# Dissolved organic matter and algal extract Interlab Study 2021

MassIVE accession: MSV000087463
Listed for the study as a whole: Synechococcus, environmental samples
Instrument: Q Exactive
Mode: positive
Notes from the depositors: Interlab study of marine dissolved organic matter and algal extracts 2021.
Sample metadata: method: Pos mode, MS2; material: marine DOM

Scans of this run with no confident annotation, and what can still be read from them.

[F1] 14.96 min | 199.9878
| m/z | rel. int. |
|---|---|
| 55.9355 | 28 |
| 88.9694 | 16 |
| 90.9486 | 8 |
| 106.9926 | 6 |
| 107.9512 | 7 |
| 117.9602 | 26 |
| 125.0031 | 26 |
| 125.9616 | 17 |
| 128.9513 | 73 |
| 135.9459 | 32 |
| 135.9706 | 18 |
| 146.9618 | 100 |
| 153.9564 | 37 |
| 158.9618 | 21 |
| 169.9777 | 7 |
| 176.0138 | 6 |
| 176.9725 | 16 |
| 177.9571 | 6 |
Reads as inorganic or metal-containing ion.

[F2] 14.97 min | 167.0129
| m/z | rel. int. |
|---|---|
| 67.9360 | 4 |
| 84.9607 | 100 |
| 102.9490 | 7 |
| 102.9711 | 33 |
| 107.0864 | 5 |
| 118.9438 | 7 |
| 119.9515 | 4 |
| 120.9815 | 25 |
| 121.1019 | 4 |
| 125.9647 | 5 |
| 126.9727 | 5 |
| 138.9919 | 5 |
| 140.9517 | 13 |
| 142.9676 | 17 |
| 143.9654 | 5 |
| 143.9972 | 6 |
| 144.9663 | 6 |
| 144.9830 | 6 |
Reads as inorganic or metal-containing ion.

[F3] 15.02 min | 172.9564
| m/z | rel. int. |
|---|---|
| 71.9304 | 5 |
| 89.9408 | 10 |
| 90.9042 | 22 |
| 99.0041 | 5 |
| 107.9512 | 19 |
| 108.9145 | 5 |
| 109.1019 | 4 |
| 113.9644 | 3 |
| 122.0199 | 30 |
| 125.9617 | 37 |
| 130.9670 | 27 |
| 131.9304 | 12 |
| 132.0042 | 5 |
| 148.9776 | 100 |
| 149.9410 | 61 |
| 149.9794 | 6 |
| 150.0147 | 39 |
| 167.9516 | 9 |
Reads as inorganic or metal-containing ion.

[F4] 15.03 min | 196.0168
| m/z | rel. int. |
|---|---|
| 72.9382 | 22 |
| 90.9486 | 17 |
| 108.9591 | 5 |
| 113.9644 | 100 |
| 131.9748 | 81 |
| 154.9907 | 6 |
Reads as inorganic or metal-containing ion.

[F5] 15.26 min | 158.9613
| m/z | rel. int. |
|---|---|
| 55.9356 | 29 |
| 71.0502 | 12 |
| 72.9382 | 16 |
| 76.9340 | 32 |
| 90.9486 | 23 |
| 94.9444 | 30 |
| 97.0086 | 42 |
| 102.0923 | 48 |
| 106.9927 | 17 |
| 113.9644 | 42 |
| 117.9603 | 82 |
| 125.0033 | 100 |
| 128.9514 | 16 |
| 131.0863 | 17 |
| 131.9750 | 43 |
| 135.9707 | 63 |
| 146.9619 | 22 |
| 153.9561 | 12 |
Reads as inorganic or metal-containing ion. This scan alone may not settle the call.

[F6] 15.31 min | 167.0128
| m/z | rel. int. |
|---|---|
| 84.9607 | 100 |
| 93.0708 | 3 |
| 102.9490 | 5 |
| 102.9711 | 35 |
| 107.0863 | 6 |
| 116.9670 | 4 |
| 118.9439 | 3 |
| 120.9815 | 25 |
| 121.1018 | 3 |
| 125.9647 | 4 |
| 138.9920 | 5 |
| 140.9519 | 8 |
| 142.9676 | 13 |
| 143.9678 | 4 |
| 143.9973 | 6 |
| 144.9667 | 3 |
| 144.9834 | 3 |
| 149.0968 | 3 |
Reads as inorganic or metal-containing ion.

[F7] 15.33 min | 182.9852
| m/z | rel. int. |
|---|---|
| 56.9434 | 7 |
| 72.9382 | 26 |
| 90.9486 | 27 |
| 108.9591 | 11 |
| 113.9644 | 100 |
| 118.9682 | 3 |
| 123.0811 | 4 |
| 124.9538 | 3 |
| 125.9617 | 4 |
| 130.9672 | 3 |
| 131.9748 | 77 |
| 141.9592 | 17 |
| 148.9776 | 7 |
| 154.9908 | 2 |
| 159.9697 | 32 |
Reads as inorganic or metal-containing ion.

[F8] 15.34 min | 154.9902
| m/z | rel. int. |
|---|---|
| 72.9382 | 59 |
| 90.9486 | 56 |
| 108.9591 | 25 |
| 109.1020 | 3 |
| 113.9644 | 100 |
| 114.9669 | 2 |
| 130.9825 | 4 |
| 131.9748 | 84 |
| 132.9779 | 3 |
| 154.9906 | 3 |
Reads as inorganic or metal-containing ion.
